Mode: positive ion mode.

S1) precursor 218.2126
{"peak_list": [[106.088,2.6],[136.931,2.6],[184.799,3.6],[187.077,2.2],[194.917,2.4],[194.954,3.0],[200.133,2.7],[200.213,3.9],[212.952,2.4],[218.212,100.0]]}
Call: Composition C12H28NO2+; not identified further. This scan alone may not settle the call. RT = 3.3 min

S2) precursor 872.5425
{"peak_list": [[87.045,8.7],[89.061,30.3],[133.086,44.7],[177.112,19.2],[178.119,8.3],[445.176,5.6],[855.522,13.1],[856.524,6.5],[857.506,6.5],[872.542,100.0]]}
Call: [M+NH4]+ of C38H78O20, probably OCCOCCOCCOCCOCCOCCOCCOCCOCCOCCOCCOCCOCCOCCOCCOCCOCCOCCOCCO. Likely class: Organooxygen compounds. RT = 3.3 min.
Possible structures for C38H78O20 [M+NH4]+ (probability): OCCOCCOCCOCCOCCOCCOCCOCCOCCOCCOCCOCCOCCOCCOCCOCCOCCOCCOCCO (0.72) | not listed (0.28)

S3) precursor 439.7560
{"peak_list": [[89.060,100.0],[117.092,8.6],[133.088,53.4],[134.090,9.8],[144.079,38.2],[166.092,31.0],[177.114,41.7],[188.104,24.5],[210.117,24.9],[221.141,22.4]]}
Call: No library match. No confident formula. Low-mass fragments fit 117.092 C6H13O2+, 89.060 C4H9O2+. RT = 3.3 min

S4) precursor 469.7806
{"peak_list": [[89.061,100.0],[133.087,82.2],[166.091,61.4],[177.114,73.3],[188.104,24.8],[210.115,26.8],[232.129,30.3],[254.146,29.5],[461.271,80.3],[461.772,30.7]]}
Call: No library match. No confident formula. RT = 3.3 min

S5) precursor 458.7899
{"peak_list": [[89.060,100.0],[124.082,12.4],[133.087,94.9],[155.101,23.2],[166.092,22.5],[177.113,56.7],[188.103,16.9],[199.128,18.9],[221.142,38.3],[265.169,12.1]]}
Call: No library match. No confident formula. Low-mass fragments fit 89.060 C4H9O2+. RT = 3.4 min

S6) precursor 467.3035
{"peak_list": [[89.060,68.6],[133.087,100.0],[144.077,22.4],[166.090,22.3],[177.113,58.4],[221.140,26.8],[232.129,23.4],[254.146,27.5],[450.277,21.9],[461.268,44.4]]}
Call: Best ion formula, uncertain: C26H43O7+. This scan alone may not settle the call. RT = 3.4 min

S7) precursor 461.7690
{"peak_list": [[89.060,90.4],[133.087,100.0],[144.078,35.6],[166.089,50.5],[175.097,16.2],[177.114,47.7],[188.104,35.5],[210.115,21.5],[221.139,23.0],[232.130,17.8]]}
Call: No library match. No confident formula. Low-mass fragments fit 89.060 C4H9O2+. RT = 3.4 min

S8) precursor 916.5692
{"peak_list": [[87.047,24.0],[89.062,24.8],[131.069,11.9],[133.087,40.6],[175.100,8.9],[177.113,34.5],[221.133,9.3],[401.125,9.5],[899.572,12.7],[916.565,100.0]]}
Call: Best ion formula, uncertain: C40H86NO21+. RT = 3.3 min

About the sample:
Organism or sample type: Homo sapiens
Acquired on: maXis
Study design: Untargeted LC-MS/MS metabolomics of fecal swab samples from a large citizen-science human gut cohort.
Clinical group: unhealthy (not otherwise specified)
Material: feces
Extract: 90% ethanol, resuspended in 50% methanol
Dataset: AmericanGut3K dataset
Keywords: Fecal
Accession: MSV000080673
